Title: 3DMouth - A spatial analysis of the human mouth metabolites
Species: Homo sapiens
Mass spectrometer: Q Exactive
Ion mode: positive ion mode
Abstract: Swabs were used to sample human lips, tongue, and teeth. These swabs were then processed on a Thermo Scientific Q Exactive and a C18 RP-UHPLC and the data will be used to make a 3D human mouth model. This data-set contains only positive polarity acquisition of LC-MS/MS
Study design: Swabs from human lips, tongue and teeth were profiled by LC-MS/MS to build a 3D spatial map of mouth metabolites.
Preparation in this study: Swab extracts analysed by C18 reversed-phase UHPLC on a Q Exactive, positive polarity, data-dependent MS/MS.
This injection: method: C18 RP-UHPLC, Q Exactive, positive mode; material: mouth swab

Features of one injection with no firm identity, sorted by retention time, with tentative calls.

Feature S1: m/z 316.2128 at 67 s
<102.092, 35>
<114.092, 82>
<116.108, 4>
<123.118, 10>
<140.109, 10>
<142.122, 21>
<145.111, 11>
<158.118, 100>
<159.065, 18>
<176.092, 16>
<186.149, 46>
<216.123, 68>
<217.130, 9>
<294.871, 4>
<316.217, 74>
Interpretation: Tentative formulas, best first: C16H30NO5+ (score 0.63, explains 88%). The first would be C16H29NO5 as [M+H]+. Under C16H30NO5+: fragments: 216.123 C10H18NO4+, 186.149 C10H20NO2+, 176.092 C7H14NO4+, 159.065 C7H11O4+, 158.118 C8H16NO2+, 142.122 C8H16NO+, 140.109 C8H14NO+, 123.118 C9H15+, 116.108 C6H14NO+, 114.092 C6H12NO+, 102.092 C5H12NO+.

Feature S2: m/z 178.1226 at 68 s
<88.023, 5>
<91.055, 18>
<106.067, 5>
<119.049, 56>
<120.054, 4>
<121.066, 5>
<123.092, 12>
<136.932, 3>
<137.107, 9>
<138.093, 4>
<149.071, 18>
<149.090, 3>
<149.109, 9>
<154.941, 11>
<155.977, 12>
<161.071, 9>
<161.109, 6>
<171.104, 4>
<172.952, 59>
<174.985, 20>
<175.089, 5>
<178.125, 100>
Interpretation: The ion is C11H16NO+.

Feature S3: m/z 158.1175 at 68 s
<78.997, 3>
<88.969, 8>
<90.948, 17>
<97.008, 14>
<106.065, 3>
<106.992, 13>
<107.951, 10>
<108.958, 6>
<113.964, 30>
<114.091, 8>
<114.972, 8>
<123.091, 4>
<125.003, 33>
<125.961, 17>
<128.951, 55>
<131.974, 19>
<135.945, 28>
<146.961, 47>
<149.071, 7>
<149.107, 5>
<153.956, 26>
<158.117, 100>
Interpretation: Ion formula probably C8H16NO2+. Another ion of the same compound would help confirm this. Much of the strong signal is not assigned to this ion.

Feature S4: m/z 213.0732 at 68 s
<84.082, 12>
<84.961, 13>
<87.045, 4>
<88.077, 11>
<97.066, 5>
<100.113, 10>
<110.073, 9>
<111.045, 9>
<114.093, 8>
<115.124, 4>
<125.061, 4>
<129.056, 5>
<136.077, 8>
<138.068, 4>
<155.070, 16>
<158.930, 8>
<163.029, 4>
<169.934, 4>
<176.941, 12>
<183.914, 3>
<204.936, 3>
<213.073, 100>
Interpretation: Fragments with one fitting formula: 87.045 C4H7O2+.

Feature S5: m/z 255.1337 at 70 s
<89.060, 18> <C4H9O2+>
<107.070, 18> <C4H11O3+>
<121.076, 5> <C7H9N2+>
<149.071, 100> <C8H9N2O+>
<150.075, 11>
<167.081, 5> <C8H11N2O2+>
<193.097, 34> <C10H13N2O2+>
<194.101, 5>
Interpretation: [M+H]+ of C12H18N2O4; a weak lead is Cc1ccc(NC(=O)OCCOCCO)cc1N or something close to it.
Chance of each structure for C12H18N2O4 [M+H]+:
- Cc1ccc(NC(=O)OCCOCCO)cc1N (0.39)
- Cc1ccc(N)cc1NC(=O)OCCOCCO (0.21)
- Cc1c(N)cccc1NC(=O)OCCOCCO (0.15)
- other (0.25)

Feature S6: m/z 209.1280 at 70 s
<89.060, 6>
<103.076, 10> <C5H11O2+>
<122.084, 7>
<123.092, 6> <C7H11N2+>
<132.081, 8> <C9H10N+>
<149.071, 25> <C8H9N2O+>
<149.107, 55> <C9H13N2+>
<150.091, 24> <C9H12NO+>
<150.112, 6>
<164.094, 12>
<165.102, 16> <C9H13N2O+>
<167.118, 6> <C9H15N2O+>
<175.086, 9> <C10H11N2O+>
<191.082, 30>
<191.118, 100> <C11H15N2O+>
<192.080, 21>
<192.121, 14>
<193.100, 12>
<200.918, 6>
<203.938, 21>
<205.931, 6>
<209.128, 56> <precursor>
Interpretation: Ion formula probably C11H17N2O2+.

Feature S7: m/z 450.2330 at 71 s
<83.050, 6> <C5H7O+>
<111.044, 12> <C6H7O2+>
<155.070, 100>
<156.074, 10>
<173.081, 29>
<217.107, 22> <C10H17O5+>
<389.188, 12>
<433.206, 94> <C20H33O10+>
<434.210, 31>
Interpretation: [M+NH4]+ of C20H32O10, probably 1,4,7,14,17,20-hexaoxacyclohexacosane-8,13,21,26-tetrone, O=C1CCCCC(=O)OCCOCCOC(=O)CCCCC(=O)OCCOCCO1.
Chance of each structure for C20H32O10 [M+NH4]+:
- 1,4,7,14,17,20-hexaoxacyclohexacosane-8,13,21,26-tetrone, O=C1CCCCC(=O)OCCOCCOC(=O)CCCCC(=O)OCCOCCO1 (0.74)
- other (0.26)

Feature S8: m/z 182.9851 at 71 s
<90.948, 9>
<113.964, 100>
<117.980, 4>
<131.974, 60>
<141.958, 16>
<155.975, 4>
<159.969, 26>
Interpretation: Likely inorganic or metal-containing ion.
